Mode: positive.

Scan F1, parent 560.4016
447.3478 / 5
235.1539 / 7 C11H23O5+
178.1185 / 4
177.1122 / 44 C8H17O4+
133.0859 / 30 C6H13O3+
131.0719 / 4
117.0923 / 4
90.0639 / 4
89.0597 / 100 C4H9O2+
87.0442 / 6 C4H7O2+
Result: Likely formula C26H54O11 ([M+NH4]+, ion C26H58NO11+). Class: Organooxygen compounds. (p = 0.79). It comes off at 3.4 min.
Chance of each structure for C26H54O11 [M+NH4]+: CC(CO)OCC(C)OCC(C)OCC(C)OCC(C)OCC(C)OCCOCCOCCOCCO (in silico), p=12%; CC(O)COC(C)COC(C)COC(C)COC(C)COC(C)COCCOCCOCCOCCO (in silico), p=4%; something else, p=84%

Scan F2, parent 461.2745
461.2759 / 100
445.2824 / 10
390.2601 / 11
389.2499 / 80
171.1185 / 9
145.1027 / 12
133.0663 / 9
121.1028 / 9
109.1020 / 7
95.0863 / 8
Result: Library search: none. No formula scored well. Low-mass fragments fit 109.1020 C8H13+, 95.0863 C7H11+. It comes off at 3.7 min.

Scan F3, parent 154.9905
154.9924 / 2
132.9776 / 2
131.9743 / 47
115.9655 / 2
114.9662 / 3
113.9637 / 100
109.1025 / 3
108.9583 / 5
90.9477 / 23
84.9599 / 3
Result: Likely inorganic or metal-containing ion. (p = 0.80). It comes off at 3.6 min.

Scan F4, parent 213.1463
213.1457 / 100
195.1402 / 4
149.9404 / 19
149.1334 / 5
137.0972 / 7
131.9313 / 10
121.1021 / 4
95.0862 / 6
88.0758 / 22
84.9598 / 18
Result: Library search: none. No formula scored well. Low-mass fragments fit 137.0972 C9H13O+. It comes off at 3.4 min.

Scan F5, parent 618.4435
235.1539 / 10 C11H23O5+
195.1258 / 4
178.1184 / 4
177.1122 / 37 C8H17O4+
133.0859 / 24 C6H13O3+
131.0721 / 5
117.0922 / 5
90.0640 / 4
89.0598 / 100 C4H9O2+
87.0442 / 7 C4H7O2+
Result: Likely formula C29H60O12 ([M+NH4]+, ion C29H64NO12+). Class: Organooxygen compounds. (p = 0.89). It comes off at 3.7 min.
Chance of each structure for C29H60O12 [M+NH4]+: CC(CO)OCC(C)OCC(C)OCC(C)OCC(C)OCC(C)OCC(C)OCCOCCOCCOCCO (in silico), p=10%; something else, p=90%

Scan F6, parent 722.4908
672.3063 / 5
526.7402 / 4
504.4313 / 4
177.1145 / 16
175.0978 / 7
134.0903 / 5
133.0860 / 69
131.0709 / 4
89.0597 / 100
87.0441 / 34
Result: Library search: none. No formula scored well. Low-mass fragments fit 89.0597 C4H9O2+, 87.0441 C4H7O2+. It comes off at 3.4 min.

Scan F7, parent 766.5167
734.3635 / 7
570.9109 / 7
568.7197 / 7
506.3283 / 7
223.0009 / 6
184.0763 / 8 C12H10NO+
177.1144 / 21 C11H15NO+•
133.0858 / 61 C6H13O3+
89.0598 / 100 C4H9O2+
87.0451 / 34 C4H7O2+
Result: Ion formula probably C35H76NO16+. Class: Organooxygen compounds. This scan alone may not settle the call. (p = 0.85). It comes off at 3.4 min.

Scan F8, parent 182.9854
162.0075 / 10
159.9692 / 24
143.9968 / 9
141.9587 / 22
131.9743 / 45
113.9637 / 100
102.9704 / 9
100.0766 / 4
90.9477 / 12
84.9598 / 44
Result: Likely inorganic or metal-containing ion. (p = 0.80). It comes off at 3.6 min.

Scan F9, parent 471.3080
471.3067 / 100 C24H43N2O7+ (precursor)
372.2219 / 12
371.2179 / 46 C18H31N2O6+
324.2166 / 22 C18H30NO4+
202.1075 / 36 C9H16NO4+
162.0760 / 14 C6H12NO4+
140.0680 / 12
123.1169 / 22 C9H15+
115.0754 / 40 C6H11O2+
81.0708 / 12 C6H9+
Result: Ion formula probably C24H43N2O7+. This scan alone may not settle the call. (p = 0.80). It comes off at 3.7 min.

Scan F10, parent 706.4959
323.2104 / 3
283.1794 / 6
177.1122 / 26 C8H17O4+
134.0907 / 3
133.0860 / 57 C6H13O3+
131.0715 / 4
117.0923 / 6
90.0637 / 3
89.0598 / 100 C4H9O2+
87.0441 / 13 C4H7O2+
Result: Likely formula C33H68O14 ([M+NH4]+, ion C33H72NO14+). (p = 0.77). It comes off at 3.8 min.
Chance of each structure for C33H68O14 [M+NH4]+: CCCCCCCOCCOCCOCCOCCOCCOCCOCCOCCOCCOCCOCCOCCOCCO (in silico), p=20%; something else, p=80%

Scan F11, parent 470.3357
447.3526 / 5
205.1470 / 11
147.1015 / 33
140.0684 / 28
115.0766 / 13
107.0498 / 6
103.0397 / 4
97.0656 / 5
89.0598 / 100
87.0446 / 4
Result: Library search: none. No formula scored well. Low-mass fragments fit 107.0498 C7H7O+, 89.0598 C4H9O2+. It comes off at 3.4 min.

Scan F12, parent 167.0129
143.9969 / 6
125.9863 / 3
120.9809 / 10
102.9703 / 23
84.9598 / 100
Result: Likely calcium adduct ion: CaC5H7N2O2+. (p = 0.89). It comes off at 3.8 min.

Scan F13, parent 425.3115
251.1888 / 3
233.1758 / 4 C12H25O4+
232.9320 / 5
176.1390 / 3
175.1331 / 27 C9H19O3+
140.0683 / 3
118.0943 / 6
117.0911 / 100 C6H13O2+
115.0767 / 6
99.0802 / 5 C6H11O+
Result: [M+H]+ of C21H44O8; best candidate, uncertain: PPG (7), CC(O)COC(C)COC(C)COC(C)COC(C)COC(C)COC(C)CO. Class: Organooxygen compounds. (p = 0.68). It comes off at 3.5 min.
Chance of each structure for C21H44O8 [M+H]+: PPG (7), CC(O)COC(C)COC(C)COC(C)COC(C)COC(C)COC(C)CO, p=68%; CC(O)COCC(C)OCC(C)OCC(C)OCC(C)OCC(C)OCC(C)O, p=7%; OCCCOCCCOCCCOCCCOCCCOCCCOCCCO, p=6%; something else, p=19%

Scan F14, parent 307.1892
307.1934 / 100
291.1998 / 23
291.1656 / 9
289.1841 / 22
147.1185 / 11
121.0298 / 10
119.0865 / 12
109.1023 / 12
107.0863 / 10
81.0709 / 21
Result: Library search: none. No formula scored well. Low-mass fragments fit 107.0863 C8H11+, 81.0709 C6H9+. It comes off at 3.8 min.

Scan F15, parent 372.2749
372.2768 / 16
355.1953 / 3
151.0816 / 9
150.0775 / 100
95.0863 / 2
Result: Ion formula probably C20H38NO5+. This scan alone may not settle the call. It comes off at 3.8 min.

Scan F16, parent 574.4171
447.3560 / 3
249.1731 / 4
191.1279 / 18 C9H19O4+
134.0894 / 7
133.0860 / 100 C6H13O3+
117.0923 / 3
103.0764 / 3
95.0866 / 3
89.0598 / 53 C4H9O2+
87.0441 / 4 C4H7O2+
Result: Likely formula C27H56O11 ([M+NH4]+, ion C27H60NO11+). Class: Organooxygen compounds. (p = 0.89). It comes off at 3.7 min.
Chance of each structure for C27H56O11 [M+NH4]+: CC(CO)OCC(C)OCC(C)OCC(C)OCC(C)OCC(C)OCC(C)OCCOCCOCCO (in silico), p=14%; something else, p=86%

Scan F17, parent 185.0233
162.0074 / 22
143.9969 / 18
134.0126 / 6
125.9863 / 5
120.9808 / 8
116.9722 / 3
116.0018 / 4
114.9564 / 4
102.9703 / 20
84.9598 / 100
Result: Likely calcium adduct ion: CaC5H9N2O3+. (p = 0.93). It comes off at 3.8 min.

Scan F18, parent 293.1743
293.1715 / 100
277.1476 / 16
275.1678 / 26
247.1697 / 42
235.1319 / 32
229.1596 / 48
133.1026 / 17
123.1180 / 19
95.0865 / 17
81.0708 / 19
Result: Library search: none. No formula scored well. Precursor loses CH2O2 to 247.1697. Low-mass fragments fit 95.0865 C7H11+, 81.0708 C6H9+. It comes off at 3.4 min.

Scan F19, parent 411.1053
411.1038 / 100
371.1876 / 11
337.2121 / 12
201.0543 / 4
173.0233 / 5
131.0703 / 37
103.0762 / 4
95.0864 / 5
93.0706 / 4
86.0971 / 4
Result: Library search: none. No formula scored well. Low-mass fragments fit 103.0762 C5H11O2+, 95.0864 C7H11+, 93.0706 C7H9+, 86.0971 C5H12N+. It comes off at 3.5 min.

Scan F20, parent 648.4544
447.3547 / 3
283.1793 / 5
177.1122 / 26 C8H17O4+
134.0905 / 3
133.0860 / 59 C6H13O3+
131.0718 / 4
117.0924 / 4
90.0640 / 5
89.0598 / 100 C4H9O2+
87.0442 / 12 C4H7O2+
Result: Likely formula C30H62O13 ([M+NH4]+, ion C30H66NO13+). (p = 0.78). It comes off at 3.5 min.
Chance of each structure for C30H62O13 [M+NH4]+: CC(CO)OCC(C)OCC(C)OCC(C)OCC(C)OCC(C)OCCOCCOCCOCCOCCOCCO (in silico), p=10%; CCCCCCOCCOCCOCCOCCOCCOCCOCCOCCOCCOCCOCCOCCO, p=3%; something else, p=87%

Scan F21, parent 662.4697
278.1949 / 4 C13H28NO5+
221.1383 / 7 C10H21O5+
177.1125 / 11 C8H17O4+
136.0619 / 13
134.0895 / 8
133.0860 / 100 C6H13O3+
131.0719 / 5
117.0922 / 4
89.0598 / 85 C4H9O2+
87.0441 / 11 C4H7O2+
Result: Likely formula C31H64O13 ([M+NH4]+, ion C31H68NO13+). (p = 0.74). It comes off at 3.8 min.
Chance of each structure for C31H64O13 [M+NH4]+: CCCCCCCOCCOCCOCCOCCOCCOCCOCCOCCOCCOCCOCCOCCO, p=19%; CC(CO)OCC(C)OCC(C)OCC(C)OCC(C)OCC(C)OCC(C)OCCOCCOCCOCCOCCO (in silico), p=7%; something else, p=74%

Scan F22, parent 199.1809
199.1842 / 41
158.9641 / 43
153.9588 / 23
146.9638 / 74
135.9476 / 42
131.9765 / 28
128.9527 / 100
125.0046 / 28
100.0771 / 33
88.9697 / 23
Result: Ion formula probably C11H23N2O+. This spectrum alone may not be enough to confirm it. Some main peaks are unassigned, so the spectrum may be mixed. It comes off at 3.6 min.

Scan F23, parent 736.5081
597.4974 / 3
447.3547 / 3
177.1124 / 16 C8H17O4+
175.0986 / 4
134.0905 / 4
133.0860 / 64 C6H13O3+
131.0720 / 8
117.0923 / 3
89.0598 / 100 C4H9O2+
87.0441 / 28 C4H7O2+
Result: Likely formula C34H70O15 ([M+NH4]+, ion C34H74NO15+). Class: Organooxygen compounds. This scan alone may not settle the call. (p = 0.78). It comes off at 3.6 min.
Chance of each structure for C34H70O15 [M+NH4]+: CCCCCCOCCOCCOCCOCCOCCOCCOCCOCCOCCOCCOCCOCCOCCOCCO (in silico), p=13%; something else, p=87%

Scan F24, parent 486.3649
447.3560 / 14
161.1171 / 40 C8H17O3+
140.0695 / 13
133.0869 / 11 C6H13O3+
117.0923 / 14
115.0765 / 6 C6H11O2+
107.0867 / 6
103.0754 / 100 C5H11O2+
101.0606 / 12 C5H9O2+
89.0606 / 15 C4H9O2+
Result: Likely formula C23H48O9 ([M+NH4]+, ion C23H52NO9+). This scan alone may not settle the call. (p = 0.88). It comes off at 3.6 min.

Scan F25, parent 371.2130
371.2144 / 100 C22H28FN2O2+ (precursor)
355.1957 / 4 C22H26FNO2+•
355.1575 / 4
353.2011 / 22 C22H26FN2O+ loss of H2O
335.1915 / 5 C22H24FN2+ loss of 2 H2O
327.1635 / 4
124.0871 / 45
95.0865 / 13 C7H11+
90.9773 / 5
81.0709 / 12 C6H9+
Result: Ion formula probably C22H28FN2O2+. (p = 0.59). It comes off at 3.7 min.

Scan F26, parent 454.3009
447.3546 / 6
413.2756 / 6 C19H41O9+ loss of C2H3N
189.1133 / 2
132.0754 / 6
131.0704 / 100 C6H11O3+
117.0922 / 2
115.0754 / 13 C6H11O2+
103.0766 / 13
97.0654 / 3
95.0863 / 3
Result: Ion formula probably C21H44NO9+. (p = 0.66). It comes off at 3.7 min.

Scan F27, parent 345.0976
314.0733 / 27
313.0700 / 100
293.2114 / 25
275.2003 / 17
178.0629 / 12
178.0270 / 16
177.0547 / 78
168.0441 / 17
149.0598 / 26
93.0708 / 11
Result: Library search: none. No formula scored well. Precursor loses CH4O to 313.0700. Low-mass fragments fit 93.0708 C7H9+. It comes off at 3.7 min.

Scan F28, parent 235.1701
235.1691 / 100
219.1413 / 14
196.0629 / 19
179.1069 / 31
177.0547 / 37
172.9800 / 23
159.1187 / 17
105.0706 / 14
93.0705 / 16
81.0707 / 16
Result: Likely formula C15H22O2 ([M+H]+, ion C15H23O2+). It comes off at 3.5 min.

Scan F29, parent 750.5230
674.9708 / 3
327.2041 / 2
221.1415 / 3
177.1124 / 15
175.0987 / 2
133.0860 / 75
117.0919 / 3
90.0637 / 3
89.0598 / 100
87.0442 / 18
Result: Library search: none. No formula scored well. Low-mass fragments fit 89.0598 C4H9O2+, 87.0442 C4H7O2+. It comes off at 3.8 min.

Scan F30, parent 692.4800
327.2026 / 4
221.1402 / 4
177.1124 / 21 C8H17O4+
175.0979 / 2
134.0907 / 6
133.0859 / 79 C6H13O3+
131.0720 / 8
117.0917 / 3
89.0597 / 100 C4H9O2+
87.0450 / 22 C4H7O2+
Result: Ion formula probably C32H70NO14+. Class: Organooxygen compounds. (p = 0.67). It comes off at 3.6 min.
Chance of each structure for C32H66O14 [M+NH4]+: CC(CO)OCC(C)OCC(C)OCC(C)OCC(C)OCC(C)OCCOCCOCCOCCOCCOCCOCCO (in silico), p=10%; something else, p=90%

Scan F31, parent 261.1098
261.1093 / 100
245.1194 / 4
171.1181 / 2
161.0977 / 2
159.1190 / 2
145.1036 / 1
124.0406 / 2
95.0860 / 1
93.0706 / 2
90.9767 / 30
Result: Likely inorganic or metal-containing ion. (p = 0.80). It comes off at 3.6 min.

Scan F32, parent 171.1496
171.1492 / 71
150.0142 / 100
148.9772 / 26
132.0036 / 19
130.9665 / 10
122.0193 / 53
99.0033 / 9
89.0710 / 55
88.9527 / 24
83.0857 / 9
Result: Ion formula probably C9H19N2O+. This spectrum alone may not be enough to confirm it. Some main peaks are unassigned, so the spectrum may be mixed. It comes off at 3.4 min.

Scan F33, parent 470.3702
447.3561 / 15
425.3186 / 16
251.1887 / 7
233.1781 / 13 C15H23NO+•
175.1329 / 38 C9H19O3+
133.0877 / 18
117.0911 / 100 C6H13O2+
115.0758 / 26 C6H11O2+
97.0654 / 7 C6H9O+
89.0599 / 25 C4H9O2+
Result: Likely formula C23H48O8 ([M+NH4]+, ion C23H52NO8+). This scan alone may not settle the call. (p = 0.74). It comes off at 3.5 min.
Chance of each structure for C23H48O8 [M+NH4]+: CCOCC(C)OCC(C)OCC(C)OCC(C)OCC(C)OCC(C)OCC(C)O, p=26%; CCOC(C)COC(C)COC(C)COC(C)COC(C)COC(C)COC(C)CO, p=7%; COCC(C)OCC(C)OCC(C)OCC(C)OCC(C)OCC(C)OCC(C)OC, p=3%; something else, p=64%

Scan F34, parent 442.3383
425.3113 / 10 C21H45O8+ loss of NH3
251.1852 / 6 C12H27O5+
233.1747 / 15 C12H25O4+
176.1389 / 4
175.1330 / 42 C9H19O3+
118.0943 / 8
117.0910 / 100 C6H13O2+
115.0754 / 9 C6H11O2+
101.0962 / 4 C6H13O+
99.0805 / 5 C6H11O+
Result: [M+NH4]+ of C21H44O8, probably PPG (7), CC(O)COC(C)COC(C)COC(C)COC(C)COC(C)COC(C)CO. Class: Organooxygen compounds. (p = 0.76). It comes off at 3.6 min.
Chance of each structure for C21H44O8 [M+NH4]+: PPG (7), CC(O)COC(C)COC(C)COC(C)COC(C)COC(C)COC(C)CO, p=76%; CC(O)COCC(C)OCC(C)OCC(C)OCC(C)OCC(C)OCC(C)O, p=4%; something else, p=20%

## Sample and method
Species: Zea mays
MS platform: Q-Exactive
Study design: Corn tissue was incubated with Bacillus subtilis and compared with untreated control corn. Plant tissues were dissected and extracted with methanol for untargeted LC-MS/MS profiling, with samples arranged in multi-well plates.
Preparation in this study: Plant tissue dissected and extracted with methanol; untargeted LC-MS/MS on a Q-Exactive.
Extract: methanol
Material: corn plant tissue
Treatment: untreated control
Data set: Corn-Bacillus Interaction V
